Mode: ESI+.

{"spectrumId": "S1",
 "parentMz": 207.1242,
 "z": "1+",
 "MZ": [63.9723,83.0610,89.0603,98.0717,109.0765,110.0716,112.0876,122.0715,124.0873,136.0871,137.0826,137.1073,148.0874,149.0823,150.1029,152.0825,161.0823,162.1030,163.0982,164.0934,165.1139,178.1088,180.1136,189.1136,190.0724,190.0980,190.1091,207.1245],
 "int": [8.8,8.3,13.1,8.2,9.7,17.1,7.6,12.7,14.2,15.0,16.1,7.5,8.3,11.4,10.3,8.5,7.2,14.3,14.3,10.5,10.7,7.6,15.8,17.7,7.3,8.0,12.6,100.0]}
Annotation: Ion formula probably C10H15N4O+. The spectrum may be mixed. Eluted at 70 s. Energy setting: 35.
Assigned peaks: 83.0610 = C4H7N2+; 98.0717 = C4H8N3+; 109.0765 = C6H9N2+ (C4H6N2O lost); 110.0716 = C5H8N3+ (C5H7NO lost); 112.0876 = C5H10N3+ (C5H5NO lost); 122.0715 = C6H8N3+ (C4H7NO lost); 124.0873 = C6H10N3+ (C4H5NO lost); 136.0871 = C7H10N3+ (C3H5NO lost); 137.0826 = C6H9N4+ (C4H6O lost); 137.1073 = C8H13N2+ (C2H2N2O lost); 148.0874 = C8H10N3+ (C2H5NO lost); 149.0823 = C7H9N4+ (C3H6O lost); 150.1029 = C8H12N3+ (C2H3NO lost); 152.0825 = C7H10N3O+ (C3H5N lost); 161.0823 = C8H9N4+ (C2H6O lost); 162.1030 = C9H12N3+ (CH3NO lost); 163.0982 = C8H11N4+ (C2H4O lost); 165.1139 = C8H13N4+ (C2H2O lost); 180.1136 = C9H14N3O+ (HCN lost); 189.1136 = C10H13N4+ (H2O lost); 190.0980 = C10H12N3O+ (NH3 lost); 207.1245 = C10H15N4O+ (precursor)

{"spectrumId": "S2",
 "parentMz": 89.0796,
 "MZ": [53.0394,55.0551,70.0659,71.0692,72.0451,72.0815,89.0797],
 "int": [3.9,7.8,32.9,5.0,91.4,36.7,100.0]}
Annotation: No annotation. The spectrum may be mixed. Eluted at 85 s. Energy setting: 35.

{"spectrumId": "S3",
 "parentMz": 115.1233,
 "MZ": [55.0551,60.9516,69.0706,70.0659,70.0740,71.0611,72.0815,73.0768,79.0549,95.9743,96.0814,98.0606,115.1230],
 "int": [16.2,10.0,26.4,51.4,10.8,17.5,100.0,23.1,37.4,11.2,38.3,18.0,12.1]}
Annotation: Ion C6H15N2+, likely [M+H]+ of C6H14N2; structure open. The spectrum may be mixed. Eluted at 90 s. Energy setting: 35.
Assigned peaks: 55.0551 = C4H7+ (C2H8N2 lost); 69.0706 = C5H9+ (CH6N2 lost); 70.0659 = C4H8N+ (C2H7N lost); 71.0611 = C3H7N2+ (C3H8 lost); 72.0815 = C4H10N+ (C2H5N lost); 73.0768 = C3H9N2+ (C3H6 lost); 115.1230 = C6H15N2+ (precursor)

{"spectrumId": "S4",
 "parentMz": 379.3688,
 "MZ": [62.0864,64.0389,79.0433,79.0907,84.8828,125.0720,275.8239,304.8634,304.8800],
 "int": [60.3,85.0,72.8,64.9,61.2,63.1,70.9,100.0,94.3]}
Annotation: Composition C24H47N2O+; not identified further. This ion alone may not settle the call. Some main peaks are unassigned, so the spectrum may be mixed. Eluted at 90 s. Energy setting: 35.

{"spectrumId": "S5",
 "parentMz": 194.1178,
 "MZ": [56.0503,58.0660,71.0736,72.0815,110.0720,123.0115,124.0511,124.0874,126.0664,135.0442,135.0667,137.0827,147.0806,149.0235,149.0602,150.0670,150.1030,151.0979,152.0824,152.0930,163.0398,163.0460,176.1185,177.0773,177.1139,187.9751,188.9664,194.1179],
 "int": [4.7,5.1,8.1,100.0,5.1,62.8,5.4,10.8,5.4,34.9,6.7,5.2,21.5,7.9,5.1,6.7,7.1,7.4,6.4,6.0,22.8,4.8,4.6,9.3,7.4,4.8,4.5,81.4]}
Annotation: Ion C11H16NO2+, likely [M+H]+ of C11H15NO2; structure open. The spectrum may be mixed. Eluted at 90 s. Energy setting: 35.
Assigned peaks: 56.0503 = C3H6N+; 58.0660 = C3H8N+; 72.0815 = C4H10N+; 135.0442 = C8H7O2+ (C3H9N lost); 147.0806 = C10H11O+ (CH5NO lost); 149.0602 = C9H9O2+ (C2H7N lost); 194.1179 = C11H16NO2+ (precursor)

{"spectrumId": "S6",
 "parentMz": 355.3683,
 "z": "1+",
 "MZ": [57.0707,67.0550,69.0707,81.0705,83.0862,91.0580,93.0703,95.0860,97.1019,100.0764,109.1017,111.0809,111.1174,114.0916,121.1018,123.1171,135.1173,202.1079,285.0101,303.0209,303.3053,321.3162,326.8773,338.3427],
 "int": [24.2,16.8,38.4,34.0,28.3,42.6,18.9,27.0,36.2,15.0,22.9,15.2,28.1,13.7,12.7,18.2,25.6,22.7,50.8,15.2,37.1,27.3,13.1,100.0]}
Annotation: Ion C22H47N2O+, likely [M+NH4]+ of C22H43NO; structure open. Eluted at 92 s. Energy setting: 35.
Assigned peaks: 57.0707 = C4H9+; 67.0550 = C5H7+; 69.0707 = C5H9+; 81.0705 = C6H9+; 83.0862 = C6H11+; 93.0703 = C7H9+; 95.0860 = C7H11+; 97.1019 = C7H13+; 100.0764 = C5H10NO+; 109.1017 = C8H13+; 111.0809 = C7H11O+; 111.1174 = C8H15+; 114.0916 = C6H12NO+; 121.1018 = C9H13+; 123.1171 = C9H15+; 135.1173 = C10H15+; 338.3427 = C22H44NO+ (NH3 lost)

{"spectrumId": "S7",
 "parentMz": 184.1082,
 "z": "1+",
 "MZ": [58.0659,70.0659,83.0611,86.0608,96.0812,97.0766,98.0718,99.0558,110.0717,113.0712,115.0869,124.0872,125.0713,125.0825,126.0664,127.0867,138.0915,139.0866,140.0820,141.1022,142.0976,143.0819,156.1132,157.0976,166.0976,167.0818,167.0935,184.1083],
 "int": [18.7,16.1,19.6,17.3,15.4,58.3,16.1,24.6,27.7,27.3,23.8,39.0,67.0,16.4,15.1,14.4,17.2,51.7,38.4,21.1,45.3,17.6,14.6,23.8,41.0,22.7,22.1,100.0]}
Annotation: Ion C8H14N3O2+, likely [M+H]+ of C8H13N3O2; structure open. The spectrum may be mixed. Eluted at 93 s. Energy setting: 35.
Assigned peaks: 58.0659 = C3H8N+; 70.0659 = C4H8N+; 83.0611 = C4H7N2+; 86.0608 = C4H8NO+ (C4H6N2O lost); 96.0812 = C6H10N+ (C2H4N2O2 lost); 97.0766 = C5H9N2+ (C3H5NO2 lost); 98.0718 = C4H8N3+ (C4H6O2 lost); 99.0558 = C4H7N2O+ (C4H7NO lost); 110.0717 = C5H8N3+ (C3H6O2 lost); 113.0712 = C5H9N2O+ (C3H5NO lost); 115.0869 = C5H11N2O+ (C3H3NO lost); 124.0872 = C6H10N3+ (C2H4O2 lost); 125.0713 = C6H9N2O+ (C2H5NO lost); 126.0664 = C5H8N3O+ (C3H6O lost); 127.0867 = C6H11N2O+ (C2H3NO lost); 139.0866 = C7H11N2O+ (CH3NO lost); 140.0820 = C6H10N3O+ (C2H4O lost); 141.1022 = C7H13N2O+ (HNCO lost); 142.0976 = C6H12N3O+ (C2H2O lost); 143.0819 = C6H11N2O2+ (C2H3N lost); 156.1132 = C7H14N3O+ (CO lost); 157.0976 = C7H13N2O2+ (HCN lost); 166.0976 = C8H12N3O+ (H2O lost); 167.0818 = C8H11N2O2+ (NH3 lost); 184.1083 = C8H14N3O2+ (precursor)

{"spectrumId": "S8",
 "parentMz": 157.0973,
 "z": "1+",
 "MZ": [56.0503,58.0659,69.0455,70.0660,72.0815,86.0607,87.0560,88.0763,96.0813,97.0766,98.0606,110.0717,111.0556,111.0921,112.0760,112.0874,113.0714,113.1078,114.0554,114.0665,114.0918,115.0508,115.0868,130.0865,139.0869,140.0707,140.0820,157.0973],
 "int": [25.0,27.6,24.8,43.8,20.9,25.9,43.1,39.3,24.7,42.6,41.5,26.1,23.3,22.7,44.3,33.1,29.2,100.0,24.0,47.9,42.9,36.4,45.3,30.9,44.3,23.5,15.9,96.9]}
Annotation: Ion C7H13N2O2+, likely [M+H]+ of C7H12N2O2; structure open. The spectrum may be mixed. Eluted at 93 s. Energy setting: 35.
Assigned peaks: 56.0503 = C3H6N+; 58.0659 = C3H8N+ (C4H5NO2 lost); 69.0455 = C3H5N2+ (C4H8O2 lost); 70.0660 = C4H8N+ (C3H5NO2 lost); 72.0815 = C4H10N+ (C3H3NO2 lost); 86.0607 = C4H8NO+ (C3H5NO lost); 87.0560 = C3H7N2O+ (C4H6O lost); 88.0763 = C4H10NO+ (C3H3NO lost); 96.0813 = C6H10N+ (CH3NO2 lost); 97.0766 = C5H9N2+ (C2H4O2 lost); 98.0606 = C5H8NO+ (C2H5NO lost); 111.0556 = C5H7N2O+ (C2H6O lost); 111.0921 = C6H11N2+ (CH2O2 lost); 112.0760 = C6H10NO+ (CH3NO lost); 113.0714 = C5H9N2O+ (C2H4O lost); 113.1078 = C6H13N2+ (CO2 lost); 114.0554 = C5H8NO2+ (C2H5N lost); 114.0918 = C6H12NO+ (HNCO lost); 115.0508 = C4H7N2O2+ (C3H6 lost); 115.0868 = C5H11N2O+ (C2H2O lost); 130.0865 = C6H12NO2+ (HCN lost); 139.0869 = C7H11N2O+ (H2O lost); 140.0707 = C7H10NO2+ (NH3 lost); 157.0973 = C7H13N2O2+ (precursor)

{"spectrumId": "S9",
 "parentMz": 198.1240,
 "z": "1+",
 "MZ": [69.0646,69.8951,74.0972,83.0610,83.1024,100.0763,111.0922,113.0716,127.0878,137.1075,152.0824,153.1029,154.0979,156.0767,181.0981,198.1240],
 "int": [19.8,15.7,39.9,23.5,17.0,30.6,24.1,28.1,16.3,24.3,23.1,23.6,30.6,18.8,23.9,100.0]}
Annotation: Ion formula probably C9H16N3O2+. The spectrum may be mixed. Eluted at 94 s. Energy setting: 35.
Assigned peaks: 74.0972 = C4H12N+; 83.0610 = C4H7N2+; 100.0763 = C5H10NO+ (C4H6N2O lost); 111.0922 = C6H11N2+ (C3H5NO2 lost); 113.0716 = C5H9N2O+ (C4H7NO lost); 127.0878 = C6H11N2O+ (C3H5NO lost); 137.1075 = C8H13N2+ (CH3NO2 lost); 152.0824 = C7H10N3O+ (C2H6O lost); 153.1029 = C8H13N2O+ (CH3NO lost); 154.0979 = C7H12N3O+ (C2H4O lost); 156.0767 = C6H10N3O2+ (C3H6 lost); 181.0981 = C9H13N2O2+ (NH3 lost); 198.1240 = C9H16N3O2+ (precursor)

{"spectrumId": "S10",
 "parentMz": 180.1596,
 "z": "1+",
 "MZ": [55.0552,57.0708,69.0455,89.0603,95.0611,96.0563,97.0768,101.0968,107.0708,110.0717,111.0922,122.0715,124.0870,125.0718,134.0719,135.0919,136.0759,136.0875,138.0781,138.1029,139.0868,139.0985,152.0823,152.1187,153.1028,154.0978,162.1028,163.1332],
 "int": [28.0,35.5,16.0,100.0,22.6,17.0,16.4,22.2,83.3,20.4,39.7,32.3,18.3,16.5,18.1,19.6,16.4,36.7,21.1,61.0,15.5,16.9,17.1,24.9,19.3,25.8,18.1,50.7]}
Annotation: Neutral losses: NH3 to 163.1332. By mass alone: 163.1332 C8H19O3+, 107.0708 C4H11O3+. Eluted at 94 s. Energy setting: 35.

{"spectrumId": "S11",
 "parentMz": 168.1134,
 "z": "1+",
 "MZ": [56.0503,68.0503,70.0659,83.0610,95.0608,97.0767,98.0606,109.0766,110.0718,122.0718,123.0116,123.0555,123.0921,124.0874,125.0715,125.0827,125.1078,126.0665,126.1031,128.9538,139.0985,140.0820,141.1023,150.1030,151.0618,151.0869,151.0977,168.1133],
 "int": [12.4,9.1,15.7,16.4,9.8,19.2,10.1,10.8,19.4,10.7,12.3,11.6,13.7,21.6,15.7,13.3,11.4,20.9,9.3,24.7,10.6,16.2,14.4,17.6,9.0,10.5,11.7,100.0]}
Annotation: Ion formula probably C8H14N3O+. The spectrum may be mixed. Eluted at 95 s. Energy setting: 35.
Assigned peaks: 56.0503 = C3H6N+; 68.0503 = C4H6N+; 70.0659 = C4H8N+ (C4H6N2O lost); 83.0610 = C4H7N2+ (C4H7NO lost); 95.0608 = C5H7N2+ (C3H7NO lost); 97.0767 = C5H9N2+ (C3H5NO lost); 98.0606 = C5H8NO+ (C3H6N2 lost); 109.0766 = C6H9N2+ (C2H5NO lost); 110.0718 = C5H8N3+ (C3H6O lost); 122.0718 = C6H8N3+ (C2H6O lost); 123.0555 = C6H7N2O+ (C2H7N lost); 123.0921 = C7H11N2+ (CH3NO lost); 124.0874 = C6H10N3+ (C2H4O lost); 125.0715 = C6H9N2O+ (C2H5N lost); 125.1078 = C7H13N2+ (HNCO lost); 126.0665 = C5H8N3O+ (C3H6 lost); 126.1031 = C6H12N3+ (C2H2O lost); 140.0820 = C6H10N3O+ (C2H4 lost); 141.1023 = C7H13N2O+ (HCN lost); 150.1030 = C8H12N3+ (H2O lost); 151.0869 = C8H11N2O+ (NH3 lost); 168.1133 = C8H14N3O+ (precursor)

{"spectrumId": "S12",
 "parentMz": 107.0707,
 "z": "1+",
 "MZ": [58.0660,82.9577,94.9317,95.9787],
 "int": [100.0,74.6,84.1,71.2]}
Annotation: Ion formula probably C4H11O3+. May be an in-source fragment. Some main peaks are unassigned, so the spectrum may be mixed. Eluted at 98 s. Energy setting: 35.

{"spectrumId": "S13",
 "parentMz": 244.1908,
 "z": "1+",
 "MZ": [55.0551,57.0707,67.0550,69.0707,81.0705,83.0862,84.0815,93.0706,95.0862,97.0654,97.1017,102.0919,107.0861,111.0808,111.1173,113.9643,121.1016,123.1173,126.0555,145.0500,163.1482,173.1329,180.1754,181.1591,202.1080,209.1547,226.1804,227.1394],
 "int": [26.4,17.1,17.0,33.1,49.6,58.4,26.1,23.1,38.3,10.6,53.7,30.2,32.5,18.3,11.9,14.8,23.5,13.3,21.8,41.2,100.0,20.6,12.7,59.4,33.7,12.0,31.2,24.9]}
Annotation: Ion C13H26NO3+, likely [M+H]+ of C13H25NO3; structure open. Eluted at 101 s. Energy setting: 35.
Assigned peaks: 55.0551 = C4H7+; 57.0707 = C4H9+; 67.0550 = C5H7+; 69.0707 = C5H9+; 81.0705 = C6H9+; 83.0862 = C6H11+; 84.0815 = C5H10N+; 93.0706 = C7H9+; 95.0862 = C7H11+; 97.0654 = C6H9O+; 97.1017 = C7H13+; 102.0919 = C5H12NO+; 107.0861 = C8H11+; 111.0808 = C7H11O+; 111.1173 = C8H15+; 121.1016 = C9H13+; 123.1173 = C9H15+; 126.0555 = C6H8NO2+; 163.1482 = C12H19+ (CH7NO3 lost); 173.1329 = C13H17+ (H9NO3 lost); 180.1754 = C12H22N+ (CH2O2 + H2O lost); 181.1591 = C12H21O+ (CH5NO2 lost); 209.1547 = C13H21O2+ (H2O + NH3 lost); 226.1804 = C13H24NO2+ (H2O lost)
Chance of each structure for C13H25NO3 [M+H]+: 13-amino-13-oxotridecanoic acid, NC(=O)CCCCCCCCCCCC(=O)O (in silico), p=0.13; something else, p=0.87

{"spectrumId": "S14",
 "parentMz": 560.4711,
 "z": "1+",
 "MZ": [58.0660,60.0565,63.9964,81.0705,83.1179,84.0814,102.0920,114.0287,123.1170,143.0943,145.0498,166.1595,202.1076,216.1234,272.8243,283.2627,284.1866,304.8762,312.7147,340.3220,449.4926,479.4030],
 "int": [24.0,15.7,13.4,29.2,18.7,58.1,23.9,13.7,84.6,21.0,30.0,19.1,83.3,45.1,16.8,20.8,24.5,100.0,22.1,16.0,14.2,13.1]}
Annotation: By mass alone: 166.1595 C11H20N+, 123.1170 C9H15+, 102.0920 C5H12NO+, 84.0814 C5H10N+, 81.0705 C6H9+. Eluted at 102 s. Energy setting: 35.

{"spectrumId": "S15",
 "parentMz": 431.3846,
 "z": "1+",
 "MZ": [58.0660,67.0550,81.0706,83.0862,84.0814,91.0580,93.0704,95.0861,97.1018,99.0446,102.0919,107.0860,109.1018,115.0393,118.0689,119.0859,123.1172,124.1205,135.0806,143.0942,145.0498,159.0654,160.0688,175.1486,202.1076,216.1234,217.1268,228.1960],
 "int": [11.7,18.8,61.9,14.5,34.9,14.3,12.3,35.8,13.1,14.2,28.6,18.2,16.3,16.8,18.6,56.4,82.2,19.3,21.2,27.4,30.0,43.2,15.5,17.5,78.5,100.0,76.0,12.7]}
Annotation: Formula candidates: C24H51N2O4+ (86% of fragment height). Assuming C24H51N2O4+: fragments: 228.1960 C13H26NO2+, 216.1234 C10H18NO4+, 202.1076 C9H16NO4+, 175.1486 C13H19+, 159.0654 C7H11O4+, 145.0498 C6H9O4+, 135.0806 C9H11O+, 123.1172 C9H15+, 119.0859 C9H11+, 115.0393 C5H7O3+, 109.1018 C8H13+, 107.0860 C8H11+, 102.0919 C5H12NO+, 99.0446 C5H7O2+, 97.1018 C7H13+, 95.0861 C7H11+, 93.0704 C7H9+, 84.0814 C5H10N+, 83.0862 C6H11+, 81.0706 C6H9+, 67.0550 C5H7+, 58.0660 C3H8N+. Eluted at 103 s. Energy setting: 35.

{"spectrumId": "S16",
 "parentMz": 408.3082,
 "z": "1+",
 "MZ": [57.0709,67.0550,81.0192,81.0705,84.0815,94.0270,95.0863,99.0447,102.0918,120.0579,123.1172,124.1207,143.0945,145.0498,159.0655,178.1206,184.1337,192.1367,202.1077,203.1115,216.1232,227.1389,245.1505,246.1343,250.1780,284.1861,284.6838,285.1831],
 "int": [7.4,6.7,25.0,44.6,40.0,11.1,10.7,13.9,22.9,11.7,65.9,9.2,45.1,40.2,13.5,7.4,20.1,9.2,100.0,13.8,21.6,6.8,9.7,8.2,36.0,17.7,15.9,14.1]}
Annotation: By mass alone: 123.1172 C9H15+, 102.0918 C5H12NO+, 99.0447 C5H7O2+, 95.0863 C7H11+, 84.0815 C5H10N+, 81.0705 C6H9+, 67.0550 C5H7+. Formula candidates: C22H43NNaO4+ (89% of fragment height). Eluted at 104 s. Energy setting: 35.

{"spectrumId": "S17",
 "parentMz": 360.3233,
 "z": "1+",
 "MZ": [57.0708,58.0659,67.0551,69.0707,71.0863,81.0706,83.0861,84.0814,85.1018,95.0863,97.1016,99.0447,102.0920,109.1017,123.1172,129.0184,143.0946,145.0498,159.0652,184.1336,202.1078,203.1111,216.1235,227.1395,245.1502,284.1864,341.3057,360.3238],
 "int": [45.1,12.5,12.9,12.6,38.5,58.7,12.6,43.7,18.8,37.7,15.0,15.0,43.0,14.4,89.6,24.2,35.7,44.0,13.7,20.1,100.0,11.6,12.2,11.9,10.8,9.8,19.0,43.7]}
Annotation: Composition C22H43NNaO+; not identified further. This ion alone may not settle the call. Eluted at 104 s. Energy setting: 35.
Assigned peaks: 57.0708 = C4H9+; 58.0659 = C3H8N+; 67.0551 = C5H7+; 69.0707 = C5H9+; 71.0863 = C5H11+; 81.0706 = C6H9+; 83.0861 = C6H11+; 84.0814 = C5H10N+; 85.1018 = C6H13+; 95.0863 = C7H11+; 97.1016 = C7H13+; 102.0920 = C5H12NO+; 109.1017 = C8H13+; 123.1172 = C9H15+; 360.3238 = C22H43NNaO+ (precursor)

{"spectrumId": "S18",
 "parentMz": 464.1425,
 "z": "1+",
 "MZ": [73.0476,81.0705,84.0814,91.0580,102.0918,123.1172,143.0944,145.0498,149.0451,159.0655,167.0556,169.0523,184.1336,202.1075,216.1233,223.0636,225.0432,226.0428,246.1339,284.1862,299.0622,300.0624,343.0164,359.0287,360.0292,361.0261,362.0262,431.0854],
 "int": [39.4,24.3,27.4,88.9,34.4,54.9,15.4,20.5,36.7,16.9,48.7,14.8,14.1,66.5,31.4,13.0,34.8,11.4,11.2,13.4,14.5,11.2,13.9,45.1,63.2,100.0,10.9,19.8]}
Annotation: By mass alone: 149.0451 C5H9O5+, 123.1172 C9H15+, 102.0918 C5H12NO+, 84.0814 C5H10N+, 81.0705 C6H9+. Eluted at 105 s. Energy setting: 35.

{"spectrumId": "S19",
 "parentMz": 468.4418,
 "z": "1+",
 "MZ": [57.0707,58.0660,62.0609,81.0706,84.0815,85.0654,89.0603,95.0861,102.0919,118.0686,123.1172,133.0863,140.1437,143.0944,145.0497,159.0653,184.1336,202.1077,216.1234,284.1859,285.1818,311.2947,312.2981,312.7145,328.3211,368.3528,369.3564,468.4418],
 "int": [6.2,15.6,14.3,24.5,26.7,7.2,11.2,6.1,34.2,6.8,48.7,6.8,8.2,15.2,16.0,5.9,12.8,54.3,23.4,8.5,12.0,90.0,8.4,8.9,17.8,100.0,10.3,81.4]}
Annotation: Ion C29H58NO3+, likely [M+H]+ of C29H57NO3; structure open. Eluted at 106 s. Energy setting: 35.
Assigned peaks: 57.0707 = C4H9+; 58.0660 = C3H8N+; 62.0609 = C2H8NO+; 81.0706 = C6H9+; 84.0815 = C5H10N+; 85.0654 = C5H9O+; 95.0861 = C7H11+; 102.0919 = C5H12NO+; 123.1172 = C9H15+; 140.1437 = C9H18N+; 184.1336 = C10H18NO2+; 311.2947 = C20H39O2+; 368.3528 = C23H46NO2+; 468.4418 = C29H58NO3+ (precursor)
Chance of each structure for C29H57NO3 [M+H]+: CCCCCCCCCCCCCCCCCC(=O)OCCN1C(C)(C)CC(O)CC1(C)C, p=0.20; something else, p=0.80

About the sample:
Source: Bacteroides thetaiotaomicron
Mass spectrometer: Thermo Q-Exactive HF
Material: microbial cells
Time: 24 h
Method: HILIC-HRMS
Treatment: 13C-labelled inulin tracer
Strain: ATCC 29148
Study: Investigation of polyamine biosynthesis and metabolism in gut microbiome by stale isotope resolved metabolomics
